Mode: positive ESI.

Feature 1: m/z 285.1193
83.061 7 C4H7N2+
86.092 6
110.072 100 C5H8N3+
116.070 22 C5H10NO2+
129.106 9
143.114 20
156.077 10 C6H10N3O2+
195.028 6 C9H7O5+ (C2H10N4 lost)
221.105 10
274.109 7
ID: Best ion formula, uncertain: C11H17N4O5+. Retention time: 2.9 min.
Candidates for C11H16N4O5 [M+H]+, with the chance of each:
  NC(CCC(=O)NC(Cc1ncc[nH]1)C(=O)O)C(=O)O (in silico) 0.09
  Histidylglutamic acid, NC(Cc1c[nH]cn1)C(=O)NC(CCC(=O)O)C(=O)O 0.07
  gamma-Glu-His, NC(CCC(=O)NC(Cc1cnc[nH]1)C(=O)O)C(=O)O 0.04
  none of these 0.80

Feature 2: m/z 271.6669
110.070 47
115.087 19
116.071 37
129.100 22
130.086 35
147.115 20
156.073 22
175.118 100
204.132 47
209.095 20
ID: No confident match or formula. Retention time: 3.2 min.

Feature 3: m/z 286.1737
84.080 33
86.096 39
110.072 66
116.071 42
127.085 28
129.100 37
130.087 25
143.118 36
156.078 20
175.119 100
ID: Fragments with one fitting formula: 116.071 C5H10NO2+, 86.096 C5H12N+, 84.080 C5H10N+. Retention time: 3.3 min.

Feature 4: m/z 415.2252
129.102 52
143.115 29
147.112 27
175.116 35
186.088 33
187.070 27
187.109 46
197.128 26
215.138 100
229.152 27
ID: Fragments with one fitting formula: 147.112 C6H15N2O2+. Retention time: 3.4 min.

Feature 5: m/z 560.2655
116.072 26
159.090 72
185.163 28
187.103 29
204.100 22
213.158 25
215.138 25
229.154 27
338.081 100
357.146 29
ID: Not annotated. Retention time: 3.4 min.

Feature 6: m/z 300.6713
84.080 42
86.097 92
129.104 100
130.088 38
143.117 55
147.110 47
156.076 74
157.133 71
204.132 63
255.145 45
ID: Fragments with one fitting formula: 86.097 C5H12N+, 84.080 C5H10N+. Retention time: 3.5 min.

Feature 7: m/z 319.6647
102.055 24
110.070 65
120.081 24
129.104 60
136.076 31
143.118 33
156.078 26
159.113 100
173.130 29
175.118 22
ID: Fragments with one fitting formula: 102.055 C4H8NO2+. Retention time: 3.5 min.

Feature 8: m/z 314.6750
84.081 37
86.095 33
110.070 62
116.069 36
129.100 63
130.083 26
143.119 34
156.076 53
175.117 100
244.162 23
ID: Fragments with one fitting formula: 86.095 C5H12N+, 84.081 C5H10N+. Retention time: 3.5 min.

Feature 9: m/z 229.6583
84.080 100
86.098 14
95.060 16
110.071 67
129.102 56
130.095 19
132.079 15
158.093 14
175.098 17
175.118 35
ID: No confident match or formula. Retention time: 3.7 min.

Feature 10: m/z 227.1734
84.080 33 C5H10N+
96.080 16 C6H10N+
110.072 100
116.066 14
129.102 35 C6H13N2O+ (C6H10O lost)
136.080 18
167.091 15
175.118 20
195.112 15
209.127 20
ID: Best ion formula, uncertain: C12H23N2O2+. This spectrum alone may not be enough to confirm it. Retention time: 3.7 min.

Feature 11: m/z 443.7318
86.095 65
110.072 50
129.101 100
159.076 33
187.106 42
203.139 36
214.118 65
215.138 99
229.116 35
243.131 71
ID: Fragments with one fitting formula: 159.076 C6H11N2O3+, 86.095 C5H12N+. Retention time: 3.8 min.

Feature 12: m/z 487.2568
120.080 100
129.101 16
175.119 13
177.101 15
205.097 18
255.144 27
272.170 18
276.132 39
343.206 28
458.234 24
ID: Fragments with one fitting formula: 120.080 C8H10N+. Retention time: 3.8 min.

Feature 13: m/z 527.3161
86.097 13 C5H12N+
129.102 17 C6H13N2O+
155.116 12
183.110 14 C7H13N5O+•
183.147 10
187.107 44 C8H15N2O3+
200.138 100
228.134 39 C10H18N3O3+
229.152 11
239.115 10
ID: Best ion formula, uncertain: C24H43N6O7+. Retention time: 3.8 min.

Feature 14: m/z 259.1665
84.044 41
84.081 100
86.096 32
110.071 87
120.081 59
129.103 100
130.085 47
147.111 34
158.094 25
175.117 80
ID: Best ion formula, uncertain: C12H23N2O4+. This spectrum alone may not be enough to confirm it. Retention time: 3.8 min.

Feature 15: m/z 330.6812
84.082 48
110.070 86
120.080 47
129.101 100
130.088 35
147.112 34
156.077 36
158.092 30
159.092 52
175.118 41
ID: Fragments with one fitting formula: 110.070 C5H8N3+. Retention time: 3.8 min.

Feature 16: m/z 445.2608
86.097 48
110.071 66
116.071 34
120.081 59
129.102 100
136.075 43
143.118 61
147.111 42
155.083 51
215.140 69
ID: Fragments with one fitting formula: 143.118 C7H15N2O+, 120.081 C8H10N+, 116.071 C5H10NO2+, 86.097 C5H12N+. Retention time: 3.8 min.

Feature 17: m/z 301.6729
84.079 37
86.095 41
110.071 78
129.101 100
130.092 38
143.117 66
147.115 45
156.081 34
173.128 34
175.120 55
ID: No confident match or formula. Retention time: 3.9 min.

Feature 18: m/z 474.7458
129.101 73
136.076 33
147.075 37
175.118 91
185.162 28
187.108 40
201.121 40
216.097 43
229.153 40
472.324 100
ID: Fragments with one fitting formula: 147.075 C5H11N2O3+. Retention time: 3.9 min.

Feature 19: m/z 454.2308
110.071 46 C5H8N3+
129.102 70 C6H13N2O+
136.074 35
147.043 89 C9H7O2+
156.074 49
201.121 54
220.095 92 C12H14NO3+
292.199 59
308.194 100 C16H26N3O3+
454.236 51 C25H32N3O5+ (precursor)
ID: Best ion formula, uncertain: C25H32N3O5+. Retention time: 3.9 min.

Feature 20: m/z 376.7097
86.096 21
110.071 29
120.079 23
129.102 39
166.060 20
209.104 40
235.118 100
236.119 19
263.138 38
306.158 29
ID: Fragments with one fitting formula: 129.102 C6H13N2O+, 110.071 C5H8N3+, 86.096 C5H12N+. Retention time: 4.3 min.

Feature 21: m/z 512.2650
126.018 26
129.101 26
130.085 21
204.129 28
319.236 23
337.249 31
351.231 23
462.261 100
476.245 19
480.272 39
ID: Losses from the precursor: 2 H2O to 476.245. Fragments with one fitting formula: 126.018 C5H4NO3+. Retention time: 4.8 min.

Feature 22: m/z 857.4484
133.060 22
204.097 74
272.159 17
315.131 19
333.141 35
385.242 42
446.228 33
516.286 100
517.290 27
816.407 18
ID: No confident match or formula. Retention time: 5.1 min.

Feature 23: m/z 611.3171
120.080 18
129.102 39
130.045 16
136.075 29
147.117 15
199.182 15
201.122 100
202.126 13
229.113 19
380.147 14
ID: Fragments with one fitting formula: 147.117 C11H15+. Retention time: 5.3 min.

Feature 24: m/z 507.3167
86.096 12 C5H12N+
133.104 14
163.150 10
184.073 100 C5H15NO4P+
247.060 11
335.255 37
336.277 11
379.257 14
462.303 13
507.316 22 C24H48N2O7P+ (precursor)
ID: Best ion formula, uncertain: C24H48N2O7P+. Retention time: 6.2 min.
Candidates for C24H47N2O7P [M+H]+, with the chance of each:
  CCCCCCCCCCCC(=O)N1C(=O)OC(COP(=O)([O-])OCC[N+](C)(C)C)C1CCC 0.40
  none of these 0.60

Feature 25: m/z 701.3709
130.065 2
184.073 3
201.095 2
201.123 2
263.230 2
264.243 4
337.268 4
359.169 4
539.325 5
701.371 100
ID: Fragments with one fitting formula: 130.065 C9H8N+. Retention time: 6.2 min.

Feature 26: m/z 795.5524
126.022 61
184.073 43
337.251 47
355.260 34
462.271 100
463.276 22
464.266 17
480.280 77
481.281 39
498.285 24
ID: Unassigned. Retention time: 9.7 min.

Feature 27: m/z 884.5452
95.089 5
133.102 13 C10H13+
279.235 5
283.021 7
286.002 6
385.272 100
386.277 18
505.220 5
627.525 6
828.526 5
ID: Best ion formula, uncertain: C50H79NO10P+. Class: Glycerophospholipids. Retention time: 10.2 min.

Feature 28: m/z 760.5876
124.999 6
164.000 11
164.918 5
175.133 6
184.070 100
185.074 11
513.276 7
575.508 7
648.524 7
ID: Ion formula C42H83NO8P+; adduct and structure open. Retention time: 10.9 min.

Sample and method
Organism: Mus musculus
Instrument: maXis
This injection: treatment: gavage of phenylalanocholic, leucocholic and tyrosocholic acid mix; method: C18 reverse phase, ESI positive, maXis Impact HD; background: antibiotic treated (ampicillin, vancomycin, neomycin, metronidazole); material: jejunum; extract: methanol-water (7:3); health: healthy
Project: Antibiotic Mice All Tissue
Keywords: Antibiotics, Bile Acids, Mice tissue
Repository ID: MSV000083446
